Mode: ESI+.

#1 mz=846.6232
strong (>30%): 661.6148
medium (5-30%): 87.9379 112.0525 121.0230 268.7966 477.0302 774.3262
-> Tentatively the lipid HexCer 42:3;O2 (C48H89NO8, [M+K]+). Another ion of the same compound would help confirm this.

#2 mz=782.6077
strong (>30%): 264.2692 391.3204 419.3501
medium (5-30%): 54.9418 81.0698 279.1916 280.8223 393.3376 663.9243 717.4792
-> Fragments: 393.3376 C25H45O3+, 391.3204 C25H43O3+, 264.2692 C18H34N+, 81.0698 C6H9+. Tentative composition C45H85NO7P+.

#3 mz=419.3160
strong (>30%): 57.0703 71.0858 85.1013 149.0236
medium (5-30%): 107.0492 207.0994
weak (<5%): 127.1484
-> Fragments with one fitting formula: 107.0492 C7H7O+, 85.1013 C6H13+, 71.0858 C5H11+, 57.0703 C4H9+. Tentative formulas, best first: C26H43O4+ 0.89. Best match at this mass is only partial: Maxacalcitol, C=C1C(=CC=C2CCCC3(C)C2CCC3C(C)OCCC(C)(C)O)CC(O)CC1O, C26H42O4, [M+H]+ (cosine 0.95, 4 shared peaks).

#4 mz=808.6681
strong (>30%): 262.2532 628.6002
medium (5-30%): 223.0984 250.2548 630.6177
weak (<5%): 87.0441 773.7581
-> Tentatively the lipid HexCer 42:3;O2 (C48H89NO8, [M+H]+).

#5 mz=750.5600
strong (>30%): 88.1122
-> Fragments with one fitting formula: 88.1122 C5H14N+. Tentative formulas, best first: C47H77NO4P+ 0.10. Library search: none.

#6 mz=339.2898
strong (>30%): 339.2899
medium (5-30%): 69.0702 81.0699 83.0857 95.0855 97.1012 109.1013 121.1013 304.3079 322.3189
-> Composition C21H39O3+; not identified further. Likely class: Glycerolipids. Possibly formed in the source.

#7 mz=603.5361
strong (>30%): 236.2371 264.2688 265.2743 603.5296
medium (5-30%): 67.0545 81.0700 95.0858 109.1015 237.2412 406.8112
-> Fragments with one fitting formula: 109.1015 C8H13+, 95.0858 C7H11+, 81.0700 C6H9+, 67.0545 C5H7+. No confident formula. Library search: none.

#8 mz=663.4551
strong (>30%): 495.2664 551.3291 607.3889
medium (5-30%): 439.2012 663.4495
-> Assigned ions: 607.3889 C38H56O4P+, 551.3291 C34H48O4P+, 495.2664 C30H40O4P+. Likely Tris(2,4-di-tert-butylphenyl)phosphate, CC(C)(C)c1ccc(OP(=O)(Oc2ccc(C(C)(C)C)cc2C(C)(C)C)Oc2ccc(C(C)(C)C)cc2C(C)(C)C)c(C(C)(C)C)c1 (C42H63O4P, [M+H]+). Likely class: Organic phosphoric acids and derivatives.
Chance of each structure for C42H63O4P [M+H]+: 0.80 Tris(2,4-di-tert-butylphenyl)phosphate, CC(C)(C)c1ccc(OP(=O)(Oc2ccc(C(C)(C)C)cc2C(C)(C)C)Oc2ccc(C(C)(C)C)cc2C(C)(C)C)c(C(C)(C)C)c1 | 0.04 tris(3,5-ditert-butylphenyl) phosphate, CC(C)(C)c1cc(OP(=O)(Oc2cc(C(C)(C)C)cc(C(C)(C)C)c2)Oc2cc(C(C)(C)C)cc(C(C)(C)C)c2)cc(C(C)(C)C)c1 | 0.16 other

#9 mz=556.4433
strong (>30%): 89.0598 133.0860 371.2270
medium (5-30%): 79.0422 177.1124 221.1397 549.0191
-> [M+NH4]+ of C28H58O9; probably Octaethylene glycol monododecyl ether, CCCCCCCCCCCCOCCOCCOCCOCCOCCOCCOCCOCCO or a near isomer. Likely class: Organooxygen compounds.
Chance of each structure for C28H58O9 [M+NH4]+: 0.75 Octaethylene glycol monododecyl ether, CCCCCCCCCCCCOCCOCCOCCOCCOCCOCCOCCOCCO | 0.25 other

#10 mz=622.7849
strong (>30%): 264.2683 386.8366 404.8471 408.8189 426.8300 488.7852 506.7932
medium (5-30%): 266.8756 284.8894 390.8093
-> Likely inorganic or metal-containing ion.

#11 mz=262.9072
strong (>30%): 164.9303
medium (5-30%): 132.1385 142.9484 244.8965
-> Likely inorganic or metal-containing ion.

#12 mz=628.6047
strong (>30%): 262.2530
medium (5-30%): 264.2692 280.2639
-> Main product ions: 280.2639 C18H34NO+, 264.2692 C18H34N+, 262.2530 C18H32N+. Tentatively the lipid Cer 42:3;O2 (C42H79NO3, [M+H-H2O]+).

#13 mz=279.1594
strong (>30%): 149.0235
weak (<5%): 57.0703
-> [M+H]+ of C16H22O4; best candidate, uncertain: MEHP, CCCCC(CC)COC(=O)c1ccccc1C(=O)O. Likely class: Benzene and substituted derivatives.
Chance of each structure for C16H22O4 [M+H]+: 0.66 MEHP, CCCCC(CC)COC(=O)c1ccccc1C(=O)O | 0.04 Octyl hydrogen phthalate, CCCCCCCCOC(=O)c1ccccc1C(=O)O | 0.30 other

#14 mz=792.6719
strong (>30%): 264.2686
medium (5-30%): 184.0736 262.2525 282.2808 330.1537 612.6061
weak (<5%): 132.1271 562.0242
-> Fragment formulas: 330.1537 C15H24NO7+, 282.2808 C18H36NO+, 264.2686 C18H34N+, 262.2525 C18H32N+. C48H90NO7+; most likely C48H91NO8 as [M+H-H2O]+. No structure assigned.

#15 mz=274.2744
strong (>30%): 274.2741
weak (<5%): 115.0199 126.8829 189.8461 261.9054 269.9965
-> Tentative composition C16H36NO2+.

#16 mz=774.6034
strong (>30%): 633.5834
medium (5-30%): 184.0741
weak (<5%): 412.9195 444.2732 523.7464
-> Mass differences fit C2H8NO4P to 633.5834. Tentative composition C43H85NO8P+. Likely class: Glycerophospholipids.

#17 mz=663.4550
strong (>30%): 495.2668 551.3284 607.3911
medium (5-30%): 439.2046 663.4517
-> Mass differences fit C4H8 to 607.3911. Likely Tris(2,4-di-tert-butylphenyl)phosphate, CC(C)(C)c1ccc(OP(=O)(Oc2ccc(C(C)(C)C)cc2C(C)(C)C)Oc2ccc(C(C)(C)C)cc2C(C)(C)C)c(C(C)(C)C)c1 (C42H63O4P, [M+H]+). Likely class: Organic phosphoric acids and derivatives.
Chance of each structure for C42H63O4P [M+H]+: 0.80 Tris(2,4-di-tert-butylphenyl)phosphate, CC(C)(C)c1ccc(OP(=O)(Oc2ccc(C(C)(C)C)cc2C(C)(C)C)Oc2ccc(C(C)(C)C)cc2C(C)(C)C)c(C(C)(C)C)c1 | 0.04 tris(3,5-ditert-butylphenyl) phosphate, CC(C)(C)c1cc(OP(=O)(Oc2cc(C(C)(C)C)cc(C(C)(C)C)c2)Oc2cc(C(C)(C)C)cc(C(C)(C)C)c2)cc(C(C)(C)C)c1 | 0.16 other

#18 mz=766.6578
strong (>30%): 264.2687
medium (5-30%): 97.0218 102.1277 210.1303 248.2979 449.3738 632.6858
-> Fragment formulas: 264.2687 C18H34N+, 102.1277 C6H16N+. Likely the lipid HexCer 40:1;O2 (C46H89NO8, [M+H-H2O]+).

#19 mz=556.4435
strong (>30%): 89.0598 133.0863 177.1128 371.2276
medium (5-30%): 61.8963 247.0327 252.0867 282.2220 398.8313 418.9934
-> [M+NH4]+ of C28H58O9; probably Octaethylene glycol monododecyl ether, CCCCCCCCCCCCOCCOCCOCCOCCOCCOCCOCCOCCO or a near isomer.
Chance of each structure for C28H58O9 [M+NH4]+: 0.74 Octaethylene glycol monododecyl ether, CCCCCCCCCCCCOCCOCCOCCOCCOCCOCCOCCOCCO | 0.26 other

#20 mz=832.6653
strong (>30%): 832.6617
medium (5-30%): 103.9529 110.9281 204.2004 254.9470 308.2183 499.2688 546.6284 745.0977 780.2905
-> Composition C48H91NNaO8+; not identified further. Another ion of the same compound would help confirm this.

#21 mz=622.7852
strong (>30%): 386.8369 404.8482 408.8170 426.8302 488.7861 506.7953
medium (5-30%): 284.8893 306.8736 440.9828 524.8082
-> Likely inorganic or metal-containing ion.

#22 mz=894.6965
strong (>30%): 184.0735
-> C52H97NO8P+; most likely C52H96NO8P as [M+H]+. No structure assigned. Likely class: Glycerophospholipids.

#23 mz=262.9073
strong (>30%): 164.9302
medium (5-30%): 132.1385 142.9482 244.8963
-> Likely inorganic or metal-containing ion.

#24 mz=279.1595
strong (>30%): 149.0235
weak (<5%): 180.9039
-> [M+H]+ of C16H22O4; best candidate, uncertain: MEHP, CCCCC(CC)COC(=O)c1ccccc1C(=O)O.
Chance of each structure for C16H22O4 [M+H]+: 0.65 MEHP, CCCCC(CC)COC(=O)c1ccccc1C(=O)O | 0.04 Octyl hydrogen phthalate, CCCCCCCCOC(=O)c1ccccc1C(=O)O | 0.31 other

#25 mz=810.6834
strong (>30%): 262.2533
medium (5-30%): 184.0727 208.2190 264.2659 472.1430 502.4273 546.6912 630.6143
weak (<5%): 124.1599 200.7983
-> C48H92NO8+; most likely C48H91NO8 as [M+H]+. No structure assigned. Likely class: Sphingolipids. This scan alone may not settle the call.

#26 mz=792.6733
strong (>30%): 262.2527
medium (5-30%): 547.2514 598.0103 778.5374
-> Likely the lipid HexCer 42:2;O2 (C48H91NO8, [M+H-H2O]+).

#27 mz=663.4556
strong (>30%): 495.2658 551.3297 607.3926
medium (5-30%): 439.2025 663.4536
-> Mass differences fit C4H8 to 607.3926. Likely Tris(2,4-di-tert-butylphenyl)phosphate, CC(C)(C)c1ccc(OP(=O)(Oc2ccc(C(C)(C)C)cc2C(C)(C)C)Oc2ccc(C(C)(C)C)cc2C(C)(C)C)c(C(C)(C)C)c1 (C42H63O4P, [M+H]+). Likely class: Organic phosphoric acids and derivatives.
Chance of each structure for C42H63O4P [M+H]+: 0.80 Tris(2,4-di-tert-butylphenyl)phosphate, CC(C)(C)c1ccc(OP(=O)(Oc2ccc(C(C)(C)C)cc2C(C)(C)C)Oc2ccc(C(C)(C)C)cc2C(C)(C)C)c(C(C)(C)C)c1 | 0.04 tris(3,5-ditert-butylphenyl) phosphate, CC(C)(C)c1cc(OP(=O)(Oc2cc(C(C)(C)C)cc(C(C)(C)C)c2)Oc2cc(C(C)(C)C)cc(C(C)(C)C)c2)cc(C(C)(C)C)c1 | 0.16 other

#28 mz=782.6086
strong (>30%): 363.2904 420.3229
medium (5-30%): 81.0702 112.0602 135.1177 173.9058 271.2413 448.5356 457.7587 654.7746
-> Tentative composition C45H85NO7P+.

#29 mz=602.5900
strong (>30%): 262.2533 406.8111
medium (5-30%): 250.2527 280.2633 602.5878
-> Tentatively the lipid Cer 40:2;O2 (C40H77NO3, [M+H-H2O]+).

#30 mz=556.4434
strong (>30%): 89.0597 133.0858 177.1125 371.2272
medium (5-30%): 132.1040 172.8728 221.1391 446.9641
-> [M+NH4]+ of C28H58O9; probably Octaethylene glycol monododecyl ether, CCCCCCCCCCCCOCCOCCOCCOCCOCCOCCOCCOCCO or a near isomer. Likely class: Organooxygen compounds.
Chance of each structure for C28H58O9 [M+NH4]+: 0.75 Octaethylene glycol monododecyl ether, CCCCCCCCCCCCOCCOCCOCCOCCOCCOCCOCCOCCO | 0.25 other

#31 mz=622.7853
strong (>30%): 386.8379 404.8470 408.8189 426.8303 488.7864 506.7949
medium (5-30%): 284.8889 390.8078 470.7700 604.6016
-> Likely inorganic or metal-containing ion.

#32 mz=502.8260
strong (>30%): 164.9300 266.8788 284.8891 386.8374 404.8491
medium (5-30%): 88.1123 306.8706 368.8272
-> Likely inorganic or metal-containing ion.

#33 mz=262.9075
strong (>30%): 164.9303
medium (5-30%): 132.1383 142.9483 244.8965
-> Likely inorganic or metal-containing ion.

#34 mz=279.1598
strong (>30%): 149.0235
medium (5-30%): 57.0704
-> [M+H]+ of C16H22O4; a weak lead is Dibutyl phthalate, CCCCOC(=O)c1ccccc1C(=O)OCCCC or something close to it. Likely class: Benzene and substituted derivatives.
Chance of each structure for C16H22O4 [M+H]+: 0.67 Dibutyl phthalate, CCCCOC(=O)c1ccccc1C(=O)OCCCC | 0.09 Diisobutyl phthalate, CC(C)COC(=O)c1ccccc1C(=O)OCC(C)C | 0.24 other

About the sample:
Sample origin: Homo sapiens
Acquired on: Thermo Q Exactive Orbitrap
Study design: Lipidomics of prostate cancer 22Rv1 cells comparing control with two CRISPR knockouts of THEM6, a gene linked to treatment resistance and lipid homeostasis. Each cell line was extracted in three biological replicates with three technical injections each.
Extract: butanol-methanol 1:1
Material: prostate cancer cells
Strain: 22Rv1
Genotype: THEM6 knockout 2 (CRISPR)
Sample: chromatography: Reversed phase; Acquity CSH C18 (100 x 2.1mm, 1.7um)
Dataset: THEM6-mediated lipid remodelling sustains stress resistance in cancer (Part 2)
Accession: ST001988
